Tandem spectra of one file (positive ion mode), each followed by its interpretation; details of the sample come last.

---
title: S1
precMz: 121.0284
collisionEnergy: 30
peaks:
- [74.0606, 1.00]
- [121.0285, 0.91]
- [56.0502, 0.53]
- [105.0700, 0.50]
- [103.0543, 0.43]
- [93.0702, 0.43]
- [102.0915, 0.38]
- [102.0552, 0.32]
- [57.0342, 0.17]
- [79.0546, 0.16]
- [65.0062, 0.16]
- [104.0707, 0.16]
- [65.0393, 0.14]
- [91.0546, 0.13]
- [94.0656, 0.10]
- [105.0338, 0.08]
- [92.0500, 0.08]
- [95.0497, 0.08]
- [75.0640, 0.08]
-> Tentative composition C7H5O2+. The call may need more than this one scan. RT = 7.7 min

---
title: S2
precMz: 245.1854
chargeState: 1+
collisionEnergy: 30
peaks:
- [86.0968, 1.00, "C5H12N+ (loss of C7H13NO3)"]
- [113.0347, 0.13, "C4H5N2O2+ (loss of C8H20O)"]
- [57.0706, 0.10, "C4H9+ (loss of C8H16N2O3)"]
- [84.0813, 0.05, "C5H10N+ (loss of C7H15NO3)"]
-> [M+H]+ of C12H24N2O3; a weak lead is H-Leu-Ile-OH, CCC(C)C(NC(=O)C(N)CC(C)C)C(=O)O or something close to it. Class: Carboxylic acids and derivatives. RT = 7.7 min.
Chance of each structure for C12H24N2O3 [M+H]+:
  Isoleucylisoleucine, CCC(C)C(N)C(=O)NC(C(=O)O)C(C)CC (6%)
  Leucylleucine, CC(C)CC(N)C(=O)NC(CC(C)C)C(=O)O (5%)
  H-Leu-Ile-OH, CCC(C)C(NC(=O)C(N)CC(C)C)C(=O)O (5%)
  H-Ile-Leu-OH, CCC(C)C(N)C(=O)NC(CC(C)C)C(=O)O (4%)
  not listed (80%)

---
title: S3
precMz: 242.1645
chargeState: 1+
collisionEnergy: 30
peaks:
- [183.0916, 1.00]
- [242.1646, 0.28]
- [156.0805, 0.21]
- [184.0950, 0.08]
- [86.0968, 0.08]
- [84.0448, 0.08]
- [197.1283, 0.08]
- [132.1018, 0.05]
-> Precursor loses C3H9N to 183.0916. Low-mass fragments fit 86.0968 C5H12N+. Tentative formulas, best first: C15H20N3+, score 0.11. RT = 7.7 min

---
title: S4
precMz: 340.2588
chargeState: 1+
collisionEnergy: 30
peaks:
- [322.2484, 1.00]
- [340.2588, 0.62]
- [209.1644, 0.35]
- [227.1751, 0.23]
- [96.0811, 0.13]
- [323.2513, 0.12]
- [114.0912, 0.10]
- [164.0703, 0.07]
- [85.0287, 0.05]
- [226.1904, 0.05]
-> Composition C18H34N3O3+; not identified further. RT = 7.7 min

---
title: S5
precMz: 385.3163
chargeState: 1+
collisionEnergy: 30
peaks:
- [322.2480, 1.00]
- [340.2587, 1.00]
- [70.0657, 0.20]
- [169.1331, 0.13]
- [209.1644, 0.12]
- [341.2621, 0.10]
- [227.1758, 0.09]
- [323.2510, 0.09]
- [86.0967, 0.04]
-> Precursor loses C2H7N to 340.2587. Low-mass fragments fit 70.0657 C4H8N+. RT = 7.7 min

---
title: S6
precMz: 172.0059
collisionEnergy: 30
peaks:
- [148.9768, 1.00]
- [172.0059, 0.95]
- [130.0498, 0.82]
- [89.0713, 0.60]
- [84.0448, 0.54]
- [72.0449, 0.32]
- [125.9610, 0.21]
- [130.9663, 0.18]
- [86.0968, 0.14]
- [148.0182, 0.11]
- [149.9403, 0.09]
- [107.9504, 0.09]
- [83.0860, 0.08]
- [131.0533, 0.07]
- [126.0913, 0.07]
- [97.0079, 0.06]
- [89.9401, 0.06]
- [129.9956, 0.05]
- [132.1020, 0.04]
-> Low-mass fragments fit 84.0448 C4H6NO+. The spectrum may be mixed. RT = 7.7 min

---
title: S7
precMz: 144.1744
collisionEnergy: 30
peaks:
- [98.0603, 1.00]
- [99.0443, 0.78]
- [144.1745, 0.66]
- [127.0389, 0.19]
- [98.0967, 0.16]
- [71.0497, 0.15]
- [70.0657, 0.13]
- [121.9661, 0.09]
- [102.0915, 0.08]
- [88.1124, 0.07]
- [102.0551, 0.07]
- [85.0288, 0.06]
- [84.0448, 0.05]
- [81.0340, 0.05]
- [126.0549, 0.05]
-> Tentative composition C9H22N+. Some main peaks are unassigned, so the spectrum may be mixed. The spectrum may be mixed. RT = 7.8 min

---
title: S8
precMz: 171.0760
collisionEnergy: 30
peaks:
- [130.0498, 1.00, "C5H8NO3+ (loss of C2H3N)"]
- [89.0713, 0.63, "C3H9N2O+ (loss of C4H2O2)"]
- [84.0448, 0.59, "C4H6NO+ (loss of C3H5NO2)"]
- [148.9768, 0.51]
- [72.0449, 0.27, "C3H6NO+ (loss of C4H5NO2)"]
- [148.0182, 0.16]
- [125.9609, 0.11]
- [146.9611, 0.09]
- [130.9661, 0.07]
- [83.0859, 0.07, "C6H11+ (loss of CN2O3)"]
- [128.9506, 0.06]
- [97.0078, 0.05]
- [130.0078, 0.05]
-> [M+H-H2O]+ of C7H12N2O4; best candidate, uncertain: Aceglutamide, CC(=O)NC(CCC(N)=O)C(=O)O. The spectrum may be mixed. RT = 7.8 min.
Chance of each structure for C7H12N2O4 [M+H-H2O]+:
  Aceglutamide, CC(=O)NC(CCC(N)=O)C(=O)O (55%)
  not listed (45%)

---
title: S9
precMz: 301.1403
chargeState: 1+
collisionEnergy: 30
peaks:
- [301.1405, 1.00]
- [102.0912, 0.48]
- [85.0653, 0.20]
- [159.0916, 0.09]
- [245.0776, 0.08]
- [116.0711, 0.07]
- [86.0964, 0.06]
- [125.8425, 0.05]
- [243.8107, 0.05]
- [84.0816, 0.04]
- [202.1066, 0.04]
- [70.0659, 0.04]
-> Precursor loses C4H8 to 245.0776. Low-mass fragments fit 159.0916 C10H11N2+, 116.0711 C5H10NO2+, 102.0912 C5H12NO+, 86.0964 C5H12N+, 85.0653 C5H9O+. RT = 7.8 min

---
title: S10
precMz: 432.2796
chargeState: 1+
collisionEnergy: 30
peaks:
- [89.0601, 1.00, "C4H9O2+"]
- [133.0858, 0.57, "C6H13O3+"]
- [177.1120, 0.10, "C8H17O4+"]
- [107.0704, 0.06, "C4H11O3+"]
- [87.0445, 0.05, "C4H7O2+"]
-> [M+NH4]+ of C18H38O10, probably Nonaethylene glycol, OCCOCCOCCOCCOCCOCCOCCOCCOCCO. Class: Organooxygen compounds. RT = 7.8 min.
Chance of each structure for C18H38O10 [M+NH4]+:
  Nonaethylene glycol, OCCOCCOCCOCCOCCOCCOCCOCCOCCO (86%)
  not listed (14%)

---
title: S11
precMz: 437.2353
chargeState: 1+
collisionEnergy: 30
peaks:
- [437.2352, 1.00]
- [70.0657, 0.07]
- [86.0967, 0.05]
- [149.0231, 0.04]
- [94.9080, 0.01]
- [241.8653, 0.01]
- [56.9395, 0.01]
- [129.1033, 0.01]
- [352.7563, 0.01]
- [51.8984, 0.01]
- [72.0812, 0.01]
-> Low-mass fragments fit 86.0967 C5H12N+, 72.0812 C4H10N+, 70.0657 C4H8N+. RT = 7.8 min

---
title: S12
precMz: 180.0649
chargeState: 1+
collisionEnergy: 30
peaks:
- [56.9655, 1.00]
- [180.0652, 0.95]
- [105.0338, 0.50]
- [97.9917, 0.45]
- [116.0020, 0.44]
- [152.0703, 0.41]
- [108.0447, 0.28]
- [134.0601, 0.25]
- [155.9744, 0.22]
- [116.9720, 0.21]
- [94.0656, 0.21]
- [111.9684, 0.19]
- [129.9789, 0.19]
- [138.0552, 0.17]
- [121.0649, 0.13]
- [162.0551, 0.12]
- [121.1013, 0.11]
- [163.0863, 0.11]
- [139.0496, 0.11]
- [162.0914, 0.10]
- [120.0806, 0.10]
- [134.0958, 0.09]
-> C9H10NO3+; most likely C9H9NO3 as [M+H]+. No structure assigned. The spectrum may be mixed. RT = 7.8 min

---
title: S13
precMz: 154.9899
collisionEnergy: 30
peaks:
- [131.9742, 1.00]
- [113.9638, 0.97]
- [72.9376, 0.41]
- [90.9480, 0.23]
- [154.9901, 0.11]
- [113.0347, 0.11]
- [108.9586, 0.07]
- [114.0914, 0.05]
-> Reads as inorganic or metal-containing ion. RT = 7.8 min

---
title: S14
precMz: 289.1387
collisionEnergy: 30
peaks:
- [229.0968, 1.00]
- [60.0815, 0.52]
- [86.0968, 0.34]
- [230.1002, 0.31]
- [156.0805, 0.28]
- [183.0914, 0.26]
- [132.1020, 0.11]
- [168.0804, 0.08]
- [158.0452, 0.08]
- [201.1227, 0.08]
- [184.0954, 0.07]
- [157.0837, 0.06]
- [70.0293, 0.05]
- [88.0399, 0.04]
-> Composition C12H21N2O6+; not identified further. This scan alone may not settle the call. The spectrum may be mixed. RT = 7.8 min

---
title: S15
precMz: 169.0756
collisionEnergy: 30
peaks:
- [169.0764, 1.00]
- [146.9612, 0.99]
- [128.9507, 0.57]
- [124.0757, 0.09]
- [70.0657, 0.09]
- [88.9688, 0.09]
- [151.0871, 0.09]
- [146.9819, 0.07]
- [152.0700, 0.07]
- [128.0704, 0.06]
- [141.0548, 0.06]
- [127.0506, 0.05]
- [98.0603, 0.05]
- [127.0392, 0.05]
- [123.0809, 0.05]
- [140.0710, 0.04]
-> No confident match or formula. The spectrum may be mixed. RT = 7.8 min

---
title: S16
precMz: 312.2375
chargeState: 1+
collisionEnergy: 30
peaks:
- [89.0600, 1.00, "C4H9O2+"]
- [103.0754, 0.25, "C5H11O2+"]
- [101.0599, 0.21, "C5H9O2+"]
- [59.0499, 0.18, "C3H7O+"]
- [147.1009, 0.18, "C7H15O3+ (loss of C7H19NO3)"]
- [70.0658, 0.06]
- [133.0860, 0.06, "C6H13O3+ (loss of C8H21NO3)"]
- [57.0708, 0.05, "C4H9+"]
- [267.1790, 0.05]
- [116.1026, 0.04]
- [81.0703, 0.04, "C6H9+"]
- [74.0064, 0.04]
- [77.9215, 0.04]
- [107.0705, 0.04, "C4H11O3+"]
-> Tentative composition C14H34NO6+. The call may need more than this one scan. RT = 7.8 min

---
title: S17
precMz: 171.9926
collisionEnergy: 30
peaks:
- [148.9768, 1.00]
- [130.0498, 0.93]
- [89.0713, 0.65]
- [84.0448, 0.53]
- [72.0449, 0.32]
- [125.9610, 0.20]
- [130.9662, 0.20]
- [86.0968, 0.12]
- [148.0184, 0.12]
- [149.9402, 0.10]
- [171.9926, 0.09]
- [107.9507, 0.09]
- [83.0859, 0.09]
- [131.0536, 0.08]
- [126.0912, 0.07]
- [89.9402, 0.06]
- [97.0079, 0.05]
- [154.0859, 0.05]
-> Unassigned. RT = 7.8 min

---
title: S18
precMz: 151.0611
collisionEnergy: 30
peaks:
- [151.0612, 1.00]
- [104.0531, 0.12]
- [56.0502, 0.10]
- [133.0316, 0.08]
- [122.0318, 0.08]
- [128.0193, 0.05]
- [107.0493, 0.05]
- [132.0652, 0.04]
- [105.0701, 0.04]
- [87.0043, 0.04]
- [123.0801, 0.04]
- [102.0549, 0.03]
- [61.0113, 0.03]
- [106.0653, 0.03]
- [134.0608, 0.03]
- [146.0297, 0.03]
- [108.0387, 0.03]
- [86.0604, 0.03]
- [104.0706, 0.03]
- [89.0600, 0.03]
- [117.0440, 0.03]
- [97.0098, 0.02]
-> Tentative composition C5H12NO2S+. The selected precursor is its M+1 isotope peak. The spectrum may be mixed. RT = 7.8 min

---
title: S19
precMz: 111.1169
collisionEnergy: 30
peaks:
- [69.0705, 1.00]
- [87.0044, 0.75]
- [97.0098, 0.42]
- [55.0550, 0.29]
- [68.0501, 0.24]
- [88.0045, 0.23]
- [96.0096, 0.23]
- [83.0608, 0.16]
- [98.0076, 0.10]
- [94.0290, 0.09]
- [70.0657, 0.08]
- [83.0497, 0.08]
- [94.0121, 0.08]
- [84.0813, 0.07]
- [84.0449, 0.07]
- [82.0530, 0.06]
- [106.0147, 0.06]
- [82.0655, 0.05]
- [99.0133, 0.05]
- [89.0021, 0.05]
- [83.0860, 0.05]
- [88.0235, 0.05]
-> Tentative composition C8H15+. The spectrum may be mixed. RT = 7.8 min

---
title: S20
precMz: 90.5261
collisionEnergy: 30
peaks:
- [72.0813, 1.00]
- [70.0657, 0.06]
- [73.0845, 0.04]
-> Not annotated. The spectrum may be mixed. RT = 7.8 min

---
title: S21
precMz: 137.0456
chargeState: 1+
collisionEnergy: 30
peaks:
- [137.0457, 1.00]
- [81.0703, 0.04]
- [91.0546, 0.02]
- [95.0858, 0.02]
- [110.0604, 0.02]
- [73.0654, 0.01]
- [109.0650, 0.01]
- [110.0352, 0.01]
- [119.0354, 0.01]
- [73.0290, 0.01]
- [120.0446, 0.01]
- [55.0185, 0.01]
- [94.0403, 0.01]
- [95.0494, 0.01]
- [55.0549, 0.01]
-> Composition C5H5N4O+; not identified further. RT = 7.8 min

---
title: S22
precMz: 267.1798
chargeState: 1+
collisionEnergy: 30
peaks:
- [136.0616, 1.00]
- [89.0601, 0.94, "C4H9O2+ (loss of C8H18O4)"]
- [59.0498, 0.29, "C3H7O+"]
- [133.0857, 0.20, "C6H13O3+ (loss of C6H14O3)"]
- [103.0757, 0.14, "C5H11O2+ (loss of C7H16O4)"]
- [102.0917, 0.12]
- [123.1167, 0.11, "C9H15+ (loss of C3H12O6)"]
- [109.1011, 0.07, "C8H13+ (loss of C4H14O6)"]
- [193.1385, 0.04]
- [85.0654, 0.04, "C5H9O+ (loss of C7H18O5)"]
-> C12H27O6+; most likely C12H26O6 as [M+H]+. No structure assigned. Class: Organooxygen compounds. RT = 7.8 min

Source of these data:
Organism or sample type: Mus musculus
MS platform: Thermo Q Exactive Orbitrap
Sample metadata: time: day 21 after surgery; method: positive mode; material: kidney; treatment: unilateral ischemia-reperfusion (UIR); strain: C57BL/6; surgery: UIR
Dataset: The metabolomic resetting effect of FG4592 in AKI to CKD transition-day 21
